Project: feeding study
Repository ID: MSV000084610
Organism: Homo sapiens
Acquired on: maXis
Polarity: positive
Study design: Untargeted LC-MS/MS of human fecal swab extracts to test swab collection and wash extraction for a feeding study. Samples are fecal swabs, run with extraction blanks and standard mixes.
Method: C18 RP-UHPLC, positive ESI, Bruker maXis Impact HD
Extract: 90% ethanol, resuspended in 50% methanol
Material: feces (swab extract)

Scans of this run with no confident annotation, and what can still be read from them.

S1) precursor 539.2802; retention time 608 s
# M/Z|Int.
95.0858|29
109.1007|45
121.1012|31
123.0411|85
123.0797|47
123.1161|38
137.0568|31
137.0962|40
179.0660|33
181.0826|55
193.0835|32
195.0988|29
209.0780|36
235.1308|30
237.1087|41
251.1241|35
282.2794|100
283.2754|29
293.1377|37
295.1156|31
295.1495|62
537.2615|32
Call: Low-mass fragments fit 137.0962 C9H13O+, 123.1161 C9H15+, 121.1012 C9H13+, 109.1007 C8H13+, 95.0858 C7H11+.

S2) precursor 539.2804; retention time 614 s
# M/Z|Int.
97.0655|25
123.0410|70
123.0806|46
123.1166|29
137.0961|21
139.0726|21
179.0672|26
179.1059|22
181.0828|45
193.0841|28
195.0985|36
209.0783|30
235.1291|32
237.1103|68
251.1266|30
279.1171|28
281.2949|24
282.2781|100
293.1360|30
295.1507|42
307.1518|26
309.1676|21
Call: Low-mass fragments fit 137.0961 C9H13O+, 123.1166 C9H15+, 123.0806 C8H11O+, 97.0655 C6H9O+.

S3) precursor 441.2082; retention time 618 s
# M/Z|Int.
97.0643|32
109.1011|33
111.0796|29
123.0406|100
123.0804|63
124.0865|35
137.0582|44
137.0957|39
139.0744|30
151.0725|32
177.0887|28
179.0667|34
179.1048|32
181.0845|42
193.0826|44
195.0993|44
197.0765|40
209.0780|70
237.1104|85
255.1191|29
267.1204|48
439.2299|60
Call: Ion formula probably C20H34NaO9+. A better scan would help confirm this.
Assigned peaks: 267.1204: C12H20NaO5+; 255.1191: C11H20NaO5+; 237.1104: C11H18NaO4+; 209.0780: C9H14NaO4+; 195.0993: C9H16NaO3+; 193.0826: C9H14NaO3+; 181.0845: C8H14NaO3+; 179.1048: C9H16NaO2+; 177.0887: C9H14NaO2+; 151.0725: C7H12NaO2+; 137.0957: C9H13O+; 137.0582: C6H10NaO2+; 123.0804: C8H11O+; 111.0796: C7H11O+; 109.1011: C8H13+; 97.0643: C6H9O+

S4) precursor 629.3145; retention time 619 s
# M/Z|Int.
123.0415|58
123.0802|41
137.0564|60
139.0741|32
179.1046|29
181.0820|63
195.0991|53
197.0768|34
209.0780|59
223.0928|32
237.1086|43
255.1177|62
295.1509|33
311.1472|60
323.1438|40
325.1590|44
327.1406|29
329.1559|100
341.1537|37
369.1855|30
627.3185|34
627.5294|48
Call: Unassigned.

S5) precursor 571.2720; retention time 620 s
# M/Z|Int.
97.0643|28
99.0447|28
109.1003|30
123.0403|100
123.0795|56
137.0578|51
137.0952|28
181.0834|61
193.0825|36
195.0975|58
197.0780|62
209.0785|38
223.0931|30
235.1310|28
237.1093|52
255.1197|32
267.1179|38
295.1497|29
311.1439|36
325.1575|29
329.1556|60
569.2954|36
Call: Low-mass fragments fit 99.0447 C5H7O2+.

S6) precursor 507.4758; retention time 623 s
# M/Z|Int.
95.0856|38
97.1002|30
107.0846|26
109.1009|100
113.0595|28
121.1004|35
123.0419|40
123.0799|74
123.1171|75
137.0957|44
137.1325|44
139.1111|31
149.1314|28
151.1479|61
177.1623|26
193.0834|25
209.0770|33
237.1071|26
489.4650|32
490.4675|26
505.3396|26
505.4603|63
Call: Precursor loses H2O to 489.4650. Tentative formulas, best first: C33H63O3+ (62% of fragment height). The first would be C33H62O3 as [M+H]+. Assuming C33H63O3+: main product ions: 489.4650 C33H61O2+, 151.1479 C11H19+, 139.1111 C9H15O+, 137.1325 C10H17+, 137.0957 C9H13O+, 123.1171 C9H15+, 123.0799 C8H11O+, 121.1004 C9H13+, 113.0595 C6H9O2+, 109.1009 C8H13+, 107.0846 C8H11+, 95.0856 C7H11+.

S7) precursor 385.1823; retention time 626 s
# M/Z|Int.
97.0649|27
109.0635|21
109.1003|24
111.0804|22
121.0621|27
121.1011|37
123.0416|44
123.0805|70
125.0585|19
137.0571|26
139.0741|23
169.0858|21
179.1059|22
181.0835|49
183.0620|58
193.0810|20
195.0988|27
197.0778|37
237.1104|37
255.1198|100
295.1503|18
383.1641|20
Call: Low-mass fragments fit 123.0805 C8H11O+, 121.1011 C9H13+, 111.0804 C7H11O+, 97.0649 C6H9O+. Tentative formulas, best first: C17H30NaO8+ (80% of fragment height).

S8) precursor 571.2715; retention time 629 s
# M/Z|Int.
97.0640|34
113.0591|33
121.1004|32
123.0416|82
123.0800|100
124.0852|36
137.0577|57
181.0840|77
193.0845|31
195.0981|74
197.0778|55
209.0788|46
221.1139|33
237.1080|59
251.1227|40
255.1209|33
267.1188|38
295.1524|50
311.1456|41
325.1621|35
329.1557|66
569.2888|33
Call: Low-mass fragments fit 121.1004 C9H13+.

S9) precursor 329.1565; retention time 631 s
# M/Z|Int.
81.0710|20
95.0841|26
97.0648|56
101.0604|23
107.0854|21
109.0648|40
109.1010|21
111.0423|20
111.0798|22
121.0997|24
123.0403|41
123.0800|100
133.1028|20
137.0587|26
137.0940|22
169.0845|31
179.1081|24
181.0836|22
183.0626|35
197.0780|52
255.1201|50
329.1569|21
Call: Low-mass fragments fit 109.1010 C8H13+, 109.0648 C7H9O+, 107.0854 C8H11+, 101.0604 C5H9O2+, 97.0648 C6H9O+. Tentative formulas, best first: C14H26NaO7+ (64% of fragment height).

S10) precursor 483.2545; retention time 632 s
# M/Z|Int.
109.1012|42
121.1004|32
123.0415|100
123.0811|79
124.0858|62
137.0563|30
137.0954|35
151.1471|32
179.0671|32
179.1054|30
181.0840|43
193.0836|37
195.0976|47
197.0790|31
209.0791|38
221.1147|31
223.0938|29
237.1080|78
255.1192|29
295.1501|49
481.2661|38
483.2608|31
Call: Low-mass fragments fit 123.0811 C8H11O+, 121.1004 C9H13+, 109.1012 C8H13+.

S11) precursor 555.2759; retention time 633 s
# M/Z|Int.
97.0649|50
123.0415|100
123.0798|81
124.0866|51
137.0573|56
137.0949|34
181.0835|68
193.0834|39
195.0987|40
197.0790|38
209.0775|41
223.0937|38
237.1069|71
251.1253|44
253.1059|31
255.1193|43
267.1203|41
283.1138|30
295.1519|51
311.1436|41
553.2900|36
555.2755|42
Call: Low-mass fragments fit 124.0866 C6H10N3+, 97.0649 C6H9O+.

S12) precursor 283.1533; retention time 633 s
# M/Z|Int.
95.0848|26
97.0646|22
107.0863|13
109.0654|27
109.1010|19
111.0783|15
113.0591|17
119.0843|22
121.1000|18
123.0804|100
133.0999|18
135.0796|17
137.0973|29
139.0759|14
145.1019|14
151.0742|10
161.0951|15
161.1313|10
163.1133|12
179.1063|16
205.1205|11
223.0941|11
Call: Likely artemisinin, CC1CCC2C(C)C(=O)OC3OC4(C)CCC1C32OO4 (C15H22O5, [M+H]+).
Candidates for C15H22O5 [M+H]+, with the chance of each: artemisinin, CC1CCC2C(C)C(=O)OC3OC4(C)CCC1C32OO4, p=71%; CC1CCC2CC(=O)OC3(C)OC4(C)CCC1C23OO4, p=5%; CC1CCC23OOC(C)(O2)C2OC3(C1)C(C)C(=O)C2C, p=4%; CC1COC2OC3(C)CCC4C(C)C(=O)CC1C24OO3, p=3%; something else, p=17%
Assigned peaks: 179.1063: C11H15O2+; 145.1019: C11H13+; 139.0759: C8H11O2+; 135.0796: C9H11O+; 123.0804: C8H11O+; 113.0591: C6H9O2+; 109.1010: C8H13+; 109.0654: C7H9O+; 107.0863: C8H11+; 97.0646: C6H9O+; 95.0848: C7H11+

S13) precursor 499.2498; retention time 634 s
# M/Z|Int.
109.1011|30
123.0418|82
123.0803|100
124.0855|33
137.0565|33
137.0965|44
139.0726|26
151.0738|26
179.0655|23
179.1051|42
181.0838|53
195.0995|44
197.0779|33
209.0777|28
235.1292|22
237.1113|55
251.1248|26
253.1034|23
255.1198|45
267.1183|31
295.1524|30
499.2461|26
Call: Ion formula probably C23H40NaO10+.
Assigned peaks: 499.2461: C23H40NaO10+ precursor; 295.1524: C14H24NaO5+; 255.1198: C11H20NaO5+; 251.1248: C12H20NaO4+; 237.1113: C13H17O4+; 209.0777: C9H14NaO4+; 197.0779: C8H14NaO4+; 195.0995: C9H16NaO3+; 181.0838: C8H14NaO3+; 179.1051: C9H16NaO2+; 151.0738: C7H12NaO2+; 139.0726: C6H12NaO2+; 137.0965: C9H13O+; 137.0565: C6H10NaO2+; 123.0803: C8H11O+; 123.0418: C5H8NaO2+; 109.1011: C8H13+

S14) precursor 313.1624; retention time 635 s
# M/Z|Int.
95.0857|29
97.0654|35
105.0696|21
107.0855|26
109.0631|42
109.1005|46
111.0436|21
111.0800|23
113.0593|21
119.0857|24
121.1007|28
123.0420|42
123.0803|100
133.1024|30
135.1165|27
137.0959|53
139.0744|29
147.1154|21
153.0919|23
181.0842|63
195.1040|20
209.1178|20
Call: Ion formula probably C14H26NaO6+. This ion alone may not settle the call.
Assigned peaks: 209.1178: C12H17O3+; 181.0842: C8H14NaO3+; 153.0919: C9H13O2+; 137.0959: C9H13O+; 135.1165: C10H15+; 123.0803: C8H11O+; 123.0420: C5H8NaO2+; 121.1007: C9H13+; 119.0857: C9H11+; 113.0593: C6H9O2+; 111.0800: C7H11O+; 111.0436: C6H7O2+; 109.1005: C8H13+; 109.0631: C5H10NaO+; 107.0855: C8H11+; 105.0696: C8H9+; 97.0654: C6H9O+; 95.0857: C7H11+

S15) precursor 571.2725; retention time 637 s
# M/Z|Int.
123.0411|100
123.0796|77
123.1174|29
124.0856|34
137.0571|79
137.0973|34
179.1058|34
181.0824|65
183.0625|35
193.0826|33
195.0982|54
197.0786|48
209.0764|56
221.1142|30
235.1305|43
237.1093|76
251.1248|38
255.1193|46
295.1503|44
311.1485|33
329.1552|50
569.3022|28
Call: Low-mass fragments fit 123.1174 C9H15+.

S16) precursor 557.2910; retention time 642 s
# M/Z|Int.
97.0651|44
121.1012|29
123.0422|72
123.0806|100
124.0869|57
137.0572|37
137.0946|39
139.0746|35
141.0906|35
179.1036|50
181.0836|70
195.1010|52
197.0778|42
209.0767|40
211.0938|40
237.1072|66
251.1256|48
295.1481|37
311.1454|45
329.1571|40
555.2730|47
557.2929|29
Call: Low-mass fragments fit 124.0869 C6H10N3+, 123.0806 C8H11O+, 121.1012 C9H13+, 97.0651 C6H9O+.

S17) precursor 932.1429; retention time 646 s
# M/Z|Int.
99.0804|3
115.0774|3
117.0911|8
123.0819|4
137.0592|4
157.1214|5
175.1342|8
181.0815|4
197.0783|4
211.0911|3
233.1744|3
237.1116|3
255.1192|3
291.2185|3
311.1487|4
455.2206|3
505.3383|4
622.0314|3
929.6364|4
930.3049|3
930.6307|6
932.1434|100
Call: Low-mass fragments fit 117.0911 C6H13O2+.

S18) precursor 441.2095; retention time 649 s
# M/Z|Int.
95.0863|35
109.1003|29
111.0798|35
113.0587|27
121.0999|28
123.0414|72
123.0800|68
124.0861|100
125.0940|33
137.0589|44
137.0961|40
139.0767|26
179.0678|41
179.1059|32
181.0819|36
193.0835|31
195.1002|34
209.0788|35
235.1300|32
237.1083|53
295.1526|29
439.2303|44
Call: Precursor loses C6H10O4 to 295.1526. Low-mass fragments fit 137.0961 C9H13O+, 95.0863 C7H11+.

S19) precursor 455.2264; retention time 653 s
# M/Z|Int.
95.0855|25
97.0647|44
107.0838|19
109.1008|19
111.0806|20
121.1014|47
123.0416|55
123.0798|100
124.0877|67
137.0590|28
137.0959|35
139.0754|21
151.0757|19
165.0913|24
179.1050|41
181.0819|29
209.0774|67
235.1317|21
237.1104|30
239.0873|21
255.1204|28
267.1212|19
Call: Low-mass fragments fit 121.1014 C9H13+, 111.0806 C7H11O+, 109.1008 C8H13+, 97.0647 C6H9O+, 95.0855 C7H11+.

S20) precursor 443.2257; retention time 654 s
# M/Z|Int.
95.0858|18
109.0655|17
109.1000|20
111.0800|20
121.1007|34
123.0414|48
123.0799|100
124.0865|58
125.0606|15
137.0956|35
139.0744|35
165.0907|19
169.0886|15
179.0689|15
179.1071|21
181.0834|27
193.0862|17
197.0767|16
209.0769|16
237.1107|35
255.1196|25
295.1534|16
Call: Low-mass fragments fit 124.0865 C6H10N3+, 121.1007 C9H13+, 109.0655 C7H9O+, 95.0858 C7H11+.

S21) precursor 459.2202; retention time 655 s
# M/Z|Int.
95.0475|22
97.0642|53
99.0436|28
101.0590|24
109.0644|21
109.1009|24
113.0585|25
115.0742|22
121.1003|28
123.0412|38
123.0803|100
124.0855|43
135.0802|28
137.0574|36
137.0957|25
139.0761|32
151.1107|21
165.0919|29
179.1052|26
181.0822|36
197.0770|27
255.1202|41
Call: Low-mass fragments fit 139.0761 C8H11O2+, 109.1009 C8H13+.

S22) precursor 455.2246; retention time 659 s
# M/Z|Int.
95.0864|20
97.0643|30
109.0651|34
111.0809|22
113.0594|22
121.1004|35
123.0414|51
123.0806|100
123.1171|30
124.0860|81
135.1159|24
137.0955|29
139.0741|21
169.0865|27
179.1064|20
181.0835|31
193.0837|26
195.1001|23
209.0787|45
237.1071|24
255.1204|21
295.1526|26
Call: Low-mass fragments fit 169.0865 C9H13O3+, 123.1171 C9H15+, 123.0806 C8H11O+, 121.1004 C9H13+, 111.0809 C7H11O+, 109.0651 C7H9O+. Tentative formulas, best first: C21H36NaO9+ (87% of fragment height).
